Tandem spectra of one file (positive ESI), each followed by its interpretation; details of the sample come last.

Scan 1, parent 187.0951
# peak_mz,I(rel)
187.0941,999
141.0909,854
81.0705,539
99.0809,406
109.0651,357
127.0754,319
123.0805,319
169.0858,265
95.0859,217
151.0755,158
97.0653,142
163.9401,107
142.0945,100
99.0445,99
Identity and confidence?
Precursor loses H2O to 169.0858, 2 H2O to 151.0755, CH2O2 to 141.0909, C2H4O2 to 127.0754. By mass alone: 141.0909 C8H13O2+, 127.0754 C7H11O2+, 109.0651 C7H9O+, 99.0809 C6H11O+, 99.0445 C5H7O2+, 97.0653 C6H9O+, 95.0859 C7H11+, 81.0705 C6H9+. No confident formula. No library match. tR 50 s.

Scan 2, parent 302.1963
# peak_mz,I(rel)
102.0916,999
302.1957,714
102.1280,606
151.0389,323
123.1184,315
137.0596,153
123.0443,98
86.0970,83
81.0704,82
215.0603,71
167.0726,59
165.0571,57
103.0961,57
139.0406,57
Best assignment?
[M+H]+ of C15H27NO5; best candidate, uncertain: CC1(C)CC(OC(=O)CCC(=O)O)CC(C)(C)N1CCO. tR 50 s.
Peaks:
- 81.0704 C6H9+
- 86.0970 C5H12N+
- 102.0916 C5H12NO+
- 102.1280 C6H16N+
- 123.0443 C7H7O2+
- 137.0596 C8H9O2+
- 151.0389 C8H7O3+
- 302.1957 C15H28NO5+ (precursor)
Candidates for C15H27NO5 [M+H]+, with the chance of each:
- 0.68 CC1(C)CC(OC(=O)CCC(=O)O)CC(C)(C)N1CCO
- 0.32 other

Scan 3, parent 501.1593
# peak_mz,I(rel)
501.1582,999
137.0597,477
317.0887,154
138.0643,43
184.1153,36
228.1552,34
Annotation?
Ion C20H30NaO13+, likely [M+Na]+ of C20H30O13; structure open. A better scan would help confirm this. tR 50 s.
Peaks:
- 137.0597 C8H9O2+
- 501.1582 C20H30NaO13+ (precursor)
Candidates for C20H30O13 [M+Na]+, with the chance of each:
- 0.11 Kelampayoside A, COc1cc(OC2OC(COC3OCC(O)(CO)C3O)C(O)C(O)C2O)cc(OC)c1OC
- 0.03 COc1cc(OC2OC(COC3OCC(O)C(O)C3O)C(O)C(O)C2O)cc(OC)c1OC
- 0.86 other

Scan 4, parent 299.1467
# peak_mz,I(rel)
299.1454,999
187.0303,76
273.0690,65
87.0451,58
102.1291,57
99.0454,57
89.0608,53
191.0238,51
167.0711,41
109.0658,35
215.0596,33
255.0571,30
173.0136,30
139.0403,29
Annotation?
Ion formula probably C13H24NaO6+. A better scan would help confirm this. tR 50 s.

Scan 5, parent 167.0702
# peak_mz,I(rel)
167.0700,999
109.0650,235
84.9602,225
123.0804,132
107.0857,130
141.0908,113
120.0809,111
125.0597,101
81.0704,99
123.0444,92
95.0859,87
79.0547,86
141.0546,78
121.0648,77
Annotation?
Precursor loses C2H2O to 125.0597, CH2O2 to 121.0648, C3H2O3 to 81.0704. By mass alone: 141.0546 C7H9O3+, 125.0597 C7H9O2+, 123.0444 C7H7O2+, 121.0648 C8H9O+, 109.0650 C7H9O+, 107.0857 C8H11+, 95.0859 C7H11+, 81.0704 C6H9+, 79.0547 C6H7+. No confident formula. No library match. tR 51 s.

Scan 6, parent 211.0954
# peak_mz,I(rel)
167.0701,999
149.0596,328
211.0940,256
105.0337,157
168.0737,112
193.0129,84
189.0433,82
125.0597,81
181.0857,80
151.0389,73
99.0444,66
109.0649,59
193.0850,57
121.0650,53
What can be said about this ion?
Ion formula probably C11H15O4+. A better scan would help confirm this. tR 51 s.
Peaks:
- 99.0444 C5H7O2+
- 105.0337 C7H5O+
- 109.0649 C7H9O+
- 121.0650 C8H9O+ (C3H6O3 lost)
- 125.0597 C7H9O2+ (C4H6O2 lost)
- 149.0596 C9H9O2+ (C2H6O2 lost)
- 151.0389 C8H7O3+ (C3H8O lost)
- 167.0701 C9H11O3+ (C2H4O lost)
- 181.0857 C10H13O3+ (CH2O lost)

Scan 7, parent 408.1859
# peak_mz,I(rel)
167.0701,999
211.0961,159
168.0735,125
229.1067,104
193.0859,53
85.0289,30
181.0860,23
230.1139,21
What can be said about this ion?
[M+NH4]+ of C17H26O10; a weak lead is COc1cc(CC(O)CO)cc(OC)c1OC1OC(CO)C(O)C(O)C1O or something close to it. tR 52 s.
Peaks:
- 167.0701 C9H11O3+
- 193.0859 C11H13O3+
- 211.0961 C11H15O4+
- 229.1067 C11H17O5+
Candidates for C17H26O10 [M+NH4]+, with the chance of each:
- 0.53 COc1cc(CC(O)CO)cc(OC)c1OC1OC(CO)C(O)C(O)C1O
- 0.10 Todatriol glucoside, COc1cc(CC(O)COC2OC(CO)C(O)C(O)C2O)cc(O)c1OC
- 0.06 COc1cc(CC(O)COC2OC(CO)C(O)C(O)C2O)cc(OC)c1O
- 0.31 other

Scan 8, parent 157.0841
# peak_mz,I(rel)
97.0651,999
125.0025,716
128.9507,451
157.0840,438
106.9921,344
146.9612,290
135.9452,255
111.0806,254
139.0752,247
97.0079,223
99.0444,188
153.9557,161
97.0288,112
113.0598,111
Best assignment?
Ion formula probably C6H14NaO3+. The call may need more than this one scan. Much of the strong signal is not assigned to this ion. tR 52 s.

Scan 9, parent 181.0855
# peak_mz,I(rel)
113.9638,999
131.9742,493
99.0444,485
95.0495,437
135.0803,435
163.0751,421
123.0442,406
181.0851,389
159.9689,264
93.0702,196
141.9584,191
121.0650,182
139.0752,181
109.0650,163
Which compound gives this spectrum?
Ion formula probably C10H13O3+. tR 53 s.
Peaks:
- 93.0702 C7H9+ (C3H4O3 lost)
- 95.0495 C6H7O+ (C4H6O2 lost)
- 99.0444 C5H7O2+ (C5H6O lost)
- 109.0650 C7H9O+ (C3H4O2 lost)
- 121.0650 C8H9O+ (C2H4O2 lost)
- 123.0442 C7H7O2+ (C3H6O lost)
- 139.0752 C8H11O2+ (C2H2O lost)
- 163.0751 C10H11O2+ (H2O lost)
- 181.0851 C10H13O3+ (precursor)

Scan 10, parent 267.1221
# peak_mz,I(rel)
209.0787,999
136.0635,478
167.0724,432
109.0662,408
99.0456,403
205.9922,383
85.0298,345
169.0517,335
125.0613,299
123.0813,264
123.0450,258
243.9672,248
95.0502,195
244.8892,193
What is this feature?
No confident formula. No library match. tR 53 s.

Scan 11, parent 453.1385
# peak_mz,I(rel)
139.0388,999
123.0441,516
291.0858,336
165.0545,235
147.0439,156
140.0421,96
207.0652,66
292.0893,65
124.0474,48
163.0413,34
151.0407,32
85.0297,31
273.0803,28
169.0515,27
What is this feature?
[M+H]+ of C21H24O11; a weak lead is Catechin 7-O-glucopyranoside, OCC1OC(Oc2cc(O)c3c(c2)OC(c2ccc(O)c(O)c2)C(O)C3)C(O)C(O)C1O or something close to it. tR 53 s.
Peaks:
- 123.0441 C7H7O2+
- 139.0388 C7H7O3+
- 147.0439 C9H7O2+
- 165.0545 C9H9O3+
- 207.0652 C11H11O4+
- 291.0858 C15H15O6+
Candidates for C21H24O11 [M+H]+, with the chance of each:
- 0.50 Catechin 7-O-glucopyranoside, OCC1OC(Oc2cc(O)c3c(c2)OC(c2ccc(O)c(O)c2)C(O)C3)C(O)C(O)C1O
- 0.17 Catechin-5-O-glucoside, OCC1OC(Oc2cc(O)cc3c2CC(O)C(c2ccc(O)c(O)c2)O3)C(O)C(O)C1O
- 0.07 Catechin 4'-O-glucopyranoside, OCC1OC(Oc2ccc(C3Oc4cc(O)cc(O)c4CC3O)cc2O)C(O)C(O)C1O
- 0.05 Catechin 3'-glucoside, OCC1OC(Oc2cc(C3Oc4cc(O)cc(O)c4CC3O)ccc2O)C(O)C(O)C1O
- 0.21 other

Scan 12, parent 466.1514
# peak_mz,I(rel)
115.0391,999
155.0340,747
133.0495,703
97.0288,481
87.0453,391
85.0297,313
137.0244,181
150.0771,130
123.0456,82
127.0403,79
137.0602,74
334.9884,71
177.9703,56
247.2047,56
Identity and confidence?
By mass alone: 137.0602 C8H9O2+, 115.0391 C5H7O3+, 97.0288 C5H5O2+. No confident formula. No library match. tR 54 s.

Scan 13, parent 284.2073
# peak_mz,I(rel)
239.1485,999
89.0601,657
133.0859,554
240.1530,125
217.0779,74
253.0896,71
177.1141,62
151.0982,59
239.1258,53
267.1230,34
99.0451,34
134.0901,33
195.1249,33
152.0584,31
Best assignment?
[M+NH4]+ of C12H26O6; best candidate, uncertain: 3,6,9,12,15-Pentaoxaheptadecan-1-ol, CCOCCOCCOCCOCCOCCO. Likely class: Organooxygen compounds. tR 54 s.
Peaks:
- 89.0601 C4H9O2+
- 239.1485 C10H23O6+ (C2H7N lost)
Candidates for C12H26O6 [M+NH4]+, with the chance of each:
- 0.52 3,6,9,12,15-Pentaoxaheptadecan-1-ol, CCOCCOCCOCCOCCOCCO
- 0.48 other

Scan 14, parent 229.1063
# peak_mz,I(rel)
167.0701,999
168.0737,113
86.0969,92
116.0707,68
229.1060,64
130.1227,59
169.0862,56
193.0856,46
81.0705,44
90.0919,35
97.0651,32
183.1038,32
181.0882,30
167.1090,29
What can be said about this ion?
Ion C11H17O5+, likely [M+H]+ of C11H16O5; structure open. tR 54 s.
Peaks:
- 81.0705 C6H9+
- 167.0701 C9H11O3+ (C2H6O2 lost)
- 169.0862 C9H13O3+ (C2H4O2 lost)
- 193.0856 C11H13O3+ (2 H2O lost)
- 229.1060 C11H17O5+ (precursor)

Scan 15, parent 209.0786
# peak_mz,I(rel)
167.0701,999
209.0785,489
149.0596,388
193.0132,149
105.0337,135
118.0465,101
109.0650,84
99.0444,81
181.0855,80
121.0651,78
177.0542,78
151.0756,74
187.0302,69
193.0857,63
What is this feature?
Ion formula probably C9H14NaO4+. A better scan would help confirm this. tR 55 s.
Peaks:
- 99.0444 C5H7O2+
- 105.0337 C7H5O+
- 109.0650 C7H9O+
- 121.0651 C8H9O+ (CH5NaO3 lost)
- 149.0596 C9H9O2+ (H5NaO2 lost)
- 151.0756 C9H11O2+ (H3NaO2 lost)
- 167.0701 C9H11O3+ (H3NaO lost)
- 209.0785 C9H14NaO4+ (precursor)

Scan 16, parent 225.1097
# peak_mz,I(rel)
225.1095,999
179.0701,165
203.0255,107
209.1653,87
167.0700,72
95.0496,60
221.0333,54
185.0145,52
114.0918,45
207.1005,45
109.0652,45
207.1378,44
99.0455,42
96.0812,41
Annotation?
Ion C10H18NaO4+, likely [M+Na]+ of C10H18O4; structure open. tR 55 s.

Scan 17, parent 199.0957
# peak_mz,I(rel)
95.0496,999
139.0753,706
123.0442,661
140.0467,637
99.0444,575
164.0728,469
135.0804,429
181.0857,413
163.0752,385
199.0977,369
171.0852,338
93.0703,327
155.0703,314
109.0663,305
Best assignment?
Ion C10H15O4+, likely [M+H]+ of C10H14O4; structure open. tR 55 s.
Peaks:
- 93.0703 C7H9+
- 95.0496 C6H7O+
- 99.0444 C5H7O2+
- 123.0442 C7H7O2+ (C3H8O2 lost)
- 139.0753 C8H11O2+ (C2H4O2 lost)
- 140.0467 C7H8O3+•
- 155.0703 C8H11O3+ (C2H4O lost)
- 163.0752 C10H11O2+ (2 H2O lost)
- 181.0857 C10H13O3+ (H2O lost)
- 199.0977 C10H15O4+ (precursor)

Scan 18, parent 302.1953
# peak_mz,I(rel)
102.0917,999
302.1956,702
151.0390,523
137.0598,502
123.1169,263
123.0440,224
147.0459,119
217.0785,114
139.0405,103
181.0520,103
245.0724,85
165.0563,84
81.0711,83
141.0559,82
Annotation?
[M+H]+ of C15H27NO5; best candidate, uncertain: CC1(C)CC(OC(=O)CCC(=O)O)CC(C)(C)N1CCO. A better scan would help confirm this. tR 56 s.
Peaks:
- 102.0917 C5H12NO+
- 123.0440 C7H7O2+
- 123.1169 C9H15+
- 137.0598 C8H9O2+
- 151.0390 C8H7O3+
- 302.1956 C15H28NO5+ (precursor)
Candidates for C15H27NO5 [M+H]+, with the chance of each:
- 0.52 CC1(C)CC(OC(=O)CCC(=O)O)CC(C)(C)N1CCO
- 0.04 CC1(C)CC(O)CC(C)(C)N1CCOC(=O)CCC(=O)O
- 0.03 CCON1C(C)(C)CC(OC(=O)CCC(=O)O)CC1(C)C
- 0.03 CC(O)N1C(C)(C)CC(OC(=O)CCC(=O)O)CC1(C)C
- 0.38 other

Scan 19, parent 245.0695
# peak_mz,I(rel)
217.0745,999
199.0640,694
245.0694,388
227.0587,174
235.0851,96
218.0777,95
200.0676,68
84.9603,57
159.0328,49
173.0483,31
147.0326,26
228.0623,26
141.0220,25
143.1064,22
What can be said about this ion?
Likely metal adduct ion. tR 57 s.

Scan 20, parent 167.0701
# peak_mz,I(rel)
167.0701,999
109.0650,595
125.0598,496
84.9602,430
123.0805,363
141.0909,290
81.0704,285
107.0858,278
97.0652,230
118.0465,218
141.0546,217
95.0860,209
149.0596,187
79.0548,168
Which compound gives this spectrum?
Precursor loses H2O to 149.0596, C2H2O to 125.0598, C3H2O3 to 81.0704. By mass alone: 141.0546 C7H9O3+, 125.0598 C7H9O2+, 109.0650 C7H9O+, 107.0858 C8H11+, 97.0652 C6H9O+, 95.0860 C7H11+, 81.0704 C6H9+, 79.0548 C6H7+. No confident formula. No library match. tR 57 s.

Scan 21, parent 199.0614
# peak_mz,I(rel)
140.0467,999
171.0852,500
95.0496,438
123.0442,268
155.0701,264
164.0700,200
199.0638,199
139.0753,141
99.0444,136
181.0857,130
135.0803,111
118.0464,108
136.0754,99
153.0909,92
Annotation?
By mass alone: 155.0701 C8H11O3+, 123.0442 C7H7O2+, 99.0444 C5H7O2+, 95.0496 C6H7O+. No confident formula. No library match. tR 57 s.

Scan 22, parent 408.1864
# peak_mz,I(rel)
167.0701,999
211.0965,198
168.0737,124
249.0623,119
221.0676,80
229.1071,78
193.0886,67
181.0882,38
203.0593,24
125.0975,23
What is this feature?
[M+NH4]+ of C17H26O10; a weak lead is COc1cc(CC(O)CO)cc(OC)c1OC1OC(CO)C(O)C(O)C1O or something close to it. tR 58 s.
Peaks:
- 167.0701 C9H11O3+
- 211.0965 C11H15O4+
- 229.1071 C11H17O5+
Candidates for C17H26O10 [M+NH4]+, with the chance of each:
- 0.52 COc1cc(CC(O)CO)cc(OC)c1OC1OC(CO)C(O)C(O)C1O
- 0.10 Todatriol glucoside, COc1cc(CC(O)COC2OC(CO)C(O)C(O)C2O)cc(O)c1OC
- 0.06 COc1cc(CC(O)COC2OC(CO)C(O)C(O)C2O)cc(OC)c1O
- 0.32 other

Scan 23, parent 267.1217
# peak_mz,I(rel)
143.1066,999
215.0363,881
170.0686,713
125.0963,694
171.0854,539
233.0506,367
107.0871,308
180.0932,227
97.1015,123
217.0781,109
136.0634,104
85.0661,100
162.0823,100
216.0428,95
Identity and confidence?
By mass alone: 143.1066 C8H15O2+, 97.1015 C7H13+. No confident formula. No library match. tR 59 s.

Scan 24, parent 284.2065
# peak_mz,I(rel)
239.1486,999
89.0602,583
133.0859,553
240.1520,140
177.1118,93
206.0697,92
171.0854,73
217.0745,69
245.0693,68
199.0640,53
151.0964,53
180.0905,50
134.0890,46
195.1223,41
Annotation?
Ion C12H30NO6+, likely [M+NH4]+ of C12H26O6; structure open. A better scan would help confirm this. tR 59 s.
Peaks:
- 89.0602 C4H9O2+
- 151.0964 C6H15O4+
- 195.1223 C8H19O5+ (C4H11NO lost)
- 239.1486 C10H23O6+ (C2H7N lost)

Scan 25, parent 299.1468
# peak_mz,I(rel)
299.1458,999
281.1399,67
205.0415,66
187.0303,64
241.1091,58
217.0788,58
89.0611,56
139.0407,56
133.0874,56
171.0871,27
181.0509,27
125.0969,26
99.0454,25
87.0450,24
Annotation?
Ion formula probably C13H24NaO6+. A better scan would help confirm this. tR 61 s.

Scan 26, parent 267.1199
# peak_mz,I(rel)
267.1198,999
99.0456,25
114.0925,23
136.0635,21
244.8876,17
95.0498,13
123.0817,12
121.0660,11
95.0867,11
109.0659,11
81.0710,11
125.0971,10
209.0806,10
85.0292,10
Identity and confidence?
Ion formula probably C12H20NaO5+. A better scan would help confirm this. tR 65 s.

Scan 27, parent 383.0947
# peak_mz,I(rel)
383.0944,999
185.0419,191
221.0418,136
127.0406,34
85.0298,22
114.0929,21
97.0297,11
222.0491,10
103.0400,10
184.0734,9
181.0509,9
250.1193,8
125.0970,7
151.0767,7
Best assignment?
Likely Benzoic acid + 1O, 2MeO, O-Hex, COc1cc(C(=O)OC2OC(CO)C(O)C(O)C2O)cc(OC)c1O or a close isomer (C15H20O10, [M+Na]+). Likely class: Tannins. tR 65 s.
Peaks:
- 103.0400 C4H7O3+
- 185.0419 C6H10NaO5+
- 221.0418 C9H10NaO5+
- 383.0944 C15H20NaO10+ (precursor)
Candidates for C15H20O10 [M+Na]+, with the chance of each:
- 0.13 Benzoic acid + 1O, 2MeO, O-Hex, COc1cc(C(=O)OC2OC(CO)C(O)C(O)C2O)cc(OC)c1O
- 0.04 Glucosyringic acid, COc1cc(C(=O)O)cc(OC)c1OC1OC(CO)C(O)C(O)C1O
- 0.83 other

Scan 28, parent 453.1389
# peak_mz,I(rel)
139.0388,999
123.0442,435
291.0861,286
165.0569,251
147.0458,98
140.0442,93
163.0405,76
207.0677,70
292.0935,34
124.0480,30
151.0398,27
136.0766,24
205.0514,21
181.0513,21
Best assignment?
[M+H]+ of C21H24O11; a weak lead is Catechin 7-O-glucopyranoside, OCC1OC(Oc2cc(O)c3c(c2)OC(c2ccc(O)c(O)c2)C(O)C3)C(O)C(O)C1O or something close to it. tR 65 s.
Peaks:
- 123.0442 C7H7O2+
- 139.0388 C7H7O3+
- 291.0861 C15H15O6+
Candidates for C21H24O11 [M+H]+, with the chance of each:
- 0.50 Catechin 7-O-glucopyranoside, OCC1OC(Oc2cc(O)c3c(c2)OC(c2ccc(O)c(O)c2)C(O)C3)C(O)C(O)C1O
- 0.17 Catechin-5-O-glucoside, OCC1OC(Oc2cc(O)cc3c2CC(O)C(c2ccc(O)c(O)c2)O3)C(O)C(O)C1O
- 0.07 Catechin 4'-O-glucopyranoside, OCC1OC(Oc2ccc(C3Oc4cc(O)cc(O)c4CC3O)cc2O)C(O)C(O)C1O
- 0.05 Catechin 3'-glucoside, OCC1OC(Oc2cc(C3Oc4cc(O)cc(O)c4CC3O)ccc2O)C(O)C(O)C1O
- 0.21 other

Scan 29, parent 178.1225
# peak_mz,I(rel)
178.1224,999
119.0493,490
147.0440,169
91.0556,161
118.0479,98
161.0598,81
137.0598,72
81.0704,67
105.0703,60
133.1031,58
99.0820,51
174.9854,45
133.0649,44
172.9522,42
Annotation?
Ion formula probably C11H16NO+. tR 67 s.

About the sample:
Listed for the study as a whole: Homo sapiens, environmental samples
Acquired on: Orbitrap (Q-Exactive)
Study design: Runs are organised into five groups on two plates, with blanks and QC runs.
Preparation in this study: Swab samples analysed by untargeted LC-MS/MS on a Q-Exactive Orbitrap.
Material: swab
